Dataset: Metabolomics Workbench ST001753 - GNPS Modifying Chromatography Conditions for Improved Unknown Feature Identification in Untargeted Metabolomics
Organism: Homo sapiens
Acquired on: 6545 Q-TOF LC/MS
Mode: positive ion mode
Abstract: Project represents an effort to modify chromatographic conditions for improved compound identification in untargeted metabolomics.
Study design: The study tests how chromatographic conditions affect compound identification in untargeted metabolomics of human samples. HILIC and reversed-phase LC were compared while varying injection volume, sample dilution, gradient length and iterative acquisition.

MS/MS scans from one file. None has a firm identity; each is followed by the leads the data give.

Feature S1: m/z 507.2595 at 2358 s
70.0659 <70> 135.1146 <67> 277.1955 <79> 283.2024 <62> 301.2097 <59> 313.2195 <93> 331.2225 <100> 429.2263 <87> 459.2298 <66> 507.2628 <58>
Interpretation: Not annotated.

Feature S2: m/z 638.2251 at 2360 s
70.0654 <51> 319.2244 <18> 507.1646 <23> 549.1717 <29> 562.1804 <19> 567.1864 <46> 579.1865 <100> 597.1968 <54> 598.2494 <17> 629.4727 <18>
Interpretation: Fragments with one fitting formula: 70.0654 C4H8N+. Possible markers: 70.0654 (proline immonium).

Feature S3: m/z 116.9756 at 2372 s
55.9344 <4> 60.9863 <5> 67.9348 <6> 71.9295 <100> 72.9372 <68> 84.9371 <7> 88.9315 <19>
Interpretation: Reads as inorganic or metal-containing ion. (p = 0.80)

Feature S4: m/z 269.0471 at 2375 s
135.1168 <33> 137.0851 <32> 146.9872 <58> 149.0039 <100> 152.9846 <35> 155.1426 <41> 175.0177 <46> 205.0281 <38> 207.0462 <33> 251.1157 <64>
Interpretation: No confident match or formula.

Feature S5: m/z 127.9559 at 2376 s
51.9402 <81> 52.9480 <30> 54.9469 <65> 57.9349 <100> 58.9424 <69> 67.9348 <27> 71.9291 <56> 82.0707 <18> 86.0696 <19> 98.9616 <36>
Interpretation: Reads as inorganic or metal-containing ion. (p = 0.80)

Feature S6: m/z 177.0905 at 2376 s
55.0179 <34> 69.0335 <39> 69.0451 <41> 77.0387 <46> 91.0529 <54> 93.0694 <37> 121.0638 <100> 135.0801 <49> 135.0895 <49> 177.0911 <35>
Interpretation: Ion formula probably C11H13O2+. (p = 0.87).
Structure candidates for C11H12O2 [M+H]+, most likely first: 0.30 3-(4-methoxyphenyl)-2-methylprop-2-enal, COc1ccc(C=C(C)C=O)cc1 | 0.04 7-Methoxy-3,4-dihydro-1(2H)-naphthalenone, COc1ccc2c(c1)C(=O)CCC2 | 0.66 none of these
Assigned peaks: m/z 55.0179 C3H3O+ | m/z 69.0335 C4H5O+ | m/z 77.0387 C6H5+ | m/z 93.0694 C7H9+ loss of C4H4O2 | m/z 121.0638 C8H9O+ loss of C3H4O | m/z 135.0801 C9H11O+ loss of C2H2O | m/z 177.0911 C11H13O2+ (precursor)

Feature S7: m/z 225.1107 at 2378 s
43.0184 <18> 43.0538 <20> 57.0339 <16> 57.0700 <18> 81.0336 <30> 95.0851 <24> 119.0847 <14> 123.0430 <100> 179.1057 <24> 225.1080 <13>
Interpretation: Neutral losses: CH2O2 to 179.1057. Fragments with one fitting formula: 95.0851 C7H11+, 81.0336 C5H5O+, 57.0700 C4H9+, 57.0339 C3H5O+, 43.0538 C3H7+.

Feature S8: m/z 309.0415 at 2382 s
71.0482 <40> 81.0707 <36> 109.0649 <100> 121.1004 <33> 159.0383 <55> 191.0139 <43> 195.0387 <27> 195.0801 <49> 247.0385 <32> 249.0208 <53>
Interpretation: C14H16Cl2NaO2+; most likely C14H16Cl2O2 as [M+Na]+. No structure assigned.

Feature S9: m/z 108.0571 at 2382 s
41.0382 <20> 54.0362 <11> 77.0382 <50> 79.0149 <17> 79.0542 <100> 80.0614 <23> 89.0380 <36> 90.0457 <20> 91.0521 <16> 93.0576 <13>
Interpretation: Neutral losses: H2O to 90.0457, CO to 80.0614. Fragments with one fitting formula: 79.0542 C6H7+, 77.0382 C6H5+, 41.0382 C3H5+.

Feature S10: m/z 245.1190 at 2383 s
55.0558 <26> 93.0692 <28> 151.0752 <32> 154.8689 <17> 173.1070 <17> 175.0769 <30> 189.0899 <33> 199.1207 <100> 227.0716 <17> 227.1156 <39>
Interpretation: Fragments with one fitting formula: 151.0752 C9H11O2+.

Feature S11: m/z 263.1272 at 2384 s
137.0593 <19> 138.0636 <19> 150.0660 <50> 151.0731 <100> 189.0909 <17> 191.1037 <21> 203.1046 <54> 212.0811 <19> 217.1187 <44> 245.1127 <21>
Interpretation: Not annotated.

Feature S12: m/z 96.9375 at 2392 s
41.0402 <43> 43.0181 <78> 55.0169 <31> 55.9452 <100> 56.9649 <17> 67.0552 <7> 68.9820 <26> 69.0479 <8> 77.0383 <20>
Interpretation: Unassigned.

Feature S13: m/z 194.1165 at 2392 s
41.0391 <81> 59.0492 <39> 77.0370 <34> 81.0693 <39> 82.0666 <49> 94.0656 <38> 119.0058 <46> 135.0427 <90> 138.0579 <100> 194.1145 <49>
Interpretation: Neutral losses: C3H9N to 135.0427. Fragments with one fitting formula: 81.0693 C6H9+, 59.0492 C3H7O+.

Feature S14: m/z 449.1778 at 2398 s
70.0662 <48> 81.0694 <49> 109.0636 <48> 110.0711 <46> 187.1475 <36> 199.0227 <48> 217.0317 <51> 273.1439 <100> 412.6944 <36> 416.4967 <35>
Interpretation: Tentative formulas, best first: C19H25N6O7+ (46% of fragment height). Fragments with one fitting formula: 110.0711 C5H8N3+, 81.0694 C6H9+. Possible markers: 110.0711 (histidine immonium).

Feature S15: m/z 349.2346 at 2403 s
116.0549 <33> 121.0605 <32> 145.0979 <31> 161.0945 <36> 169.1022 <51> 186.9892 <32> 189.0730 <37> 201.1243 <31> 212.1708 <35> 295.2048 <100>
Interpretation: Unknown.

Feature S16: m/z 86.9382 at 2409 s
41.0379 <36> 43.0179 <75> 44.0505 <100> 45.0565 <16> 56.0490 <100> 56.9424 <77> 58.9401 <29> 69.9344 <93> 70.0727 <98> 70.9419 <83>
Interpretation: No confident match or formula.

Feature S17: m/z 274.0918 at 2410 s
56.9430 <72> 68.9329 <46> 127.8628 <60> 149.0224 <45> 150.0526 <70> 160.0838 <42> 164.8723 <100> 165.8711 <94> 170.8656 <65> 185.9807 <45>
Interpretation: Not annotated.

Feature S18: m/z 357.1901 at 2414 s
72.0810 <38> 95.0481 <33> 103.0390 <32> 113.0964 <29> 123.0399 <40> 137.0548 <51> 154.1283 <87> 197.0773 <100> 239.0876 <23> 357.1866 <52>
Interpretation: Fragments with one fitting formula: 113.0964 C7H13O+, 103.0390 C4H7O3+, 72.0810 C4H10N+.

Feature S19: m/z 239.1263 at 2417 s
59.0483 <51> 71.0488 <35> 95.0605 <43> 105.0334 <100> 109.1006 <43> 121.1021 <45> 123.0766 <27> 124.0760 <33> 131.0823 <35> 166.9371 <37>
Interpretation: Fragments with one fitting formula: 109.1006 C8H13+, 95.0605 C5H7N2+, 71.0488 C4H7O+.

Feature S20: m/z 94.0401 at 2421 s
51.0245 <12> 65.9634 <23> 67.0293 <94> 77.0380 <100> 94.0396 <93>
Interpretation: Ion formula probably C4H4N3+. The call may need more than this one scan.

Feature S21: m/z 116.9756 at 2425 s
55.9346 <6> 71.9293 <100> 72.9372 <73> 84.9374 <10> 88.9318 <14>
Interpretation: Reads as inorganic or metal-containing ion. (p = 0.80)

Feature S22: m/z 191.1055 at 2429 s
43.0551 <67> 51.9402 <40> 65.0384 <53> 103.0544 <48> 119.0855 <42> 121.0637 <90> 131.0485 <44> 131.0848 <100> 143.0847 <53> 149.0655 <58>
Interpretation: Neutral losses: C2H4O2 to 131.0848. Fragments with one fitting formula: 131.0485 C9H7O+, 119.0855 C9H11+, 103.0544 C8H7+, 65.0384 C5H5+.

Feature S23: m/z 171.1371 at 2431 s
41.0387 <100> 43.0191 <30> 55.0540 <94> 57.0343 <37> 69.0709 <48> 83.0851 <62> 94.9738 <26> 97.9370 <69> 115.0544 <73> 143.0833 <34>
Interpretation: Fragments with one fitting formula: 83.0851 C6H11+, 55.0540 C4H7+, 41.0387 C3H5+.

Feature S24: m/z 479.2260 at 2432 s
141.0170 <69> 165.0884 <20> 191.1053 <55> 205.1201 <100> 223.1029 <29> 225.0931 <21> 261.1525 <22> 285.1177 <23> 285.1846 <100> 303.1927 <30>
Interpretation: Neutral losses: C6H8O6 to 303.1927.

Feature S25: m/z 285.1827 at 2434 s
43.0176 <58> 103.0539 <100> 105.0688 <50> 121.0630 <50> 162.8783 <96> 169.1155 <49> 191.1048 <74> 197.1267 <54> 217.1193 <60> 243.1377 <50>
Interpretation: Neutral losses: C5H8 to 217.1193. Fragments with one fitting formula: 103.0539 C8H7+, 43.0176 C2H3O+.

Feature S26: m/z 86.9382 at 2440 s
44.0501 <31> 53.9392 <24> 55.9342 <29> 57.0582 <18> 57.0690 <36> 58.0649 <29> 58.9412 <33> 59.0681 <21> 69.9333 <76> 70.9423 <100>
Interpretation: No confident match or formula.

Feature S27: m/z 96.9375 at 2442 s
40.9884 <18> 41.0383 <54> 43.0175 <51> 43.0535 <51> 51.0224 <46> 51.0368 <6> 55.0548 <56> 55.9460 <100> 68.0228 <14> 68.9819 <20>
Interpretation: Unassigned.

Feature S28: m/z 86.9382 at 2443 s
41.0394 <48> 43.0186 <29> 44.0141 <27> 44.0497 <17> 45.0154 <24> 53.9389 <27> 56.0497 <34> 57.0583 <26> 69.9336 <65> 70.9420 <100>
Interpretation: No annotation.

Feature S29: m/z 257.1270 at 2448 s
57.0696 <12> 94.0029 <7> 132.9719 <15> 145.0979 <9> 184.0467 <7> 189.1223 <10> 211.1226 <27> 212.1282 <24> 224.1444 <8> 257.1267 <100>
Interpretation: Fragments with one fitting formula: 57.0696 C4H9+.

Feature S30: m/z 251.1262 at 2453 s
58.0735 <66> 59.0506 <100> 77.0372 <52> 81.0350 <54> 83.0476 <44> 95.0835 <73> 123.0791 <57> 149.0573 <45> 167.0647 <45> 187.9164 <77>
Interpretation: Unassigned.
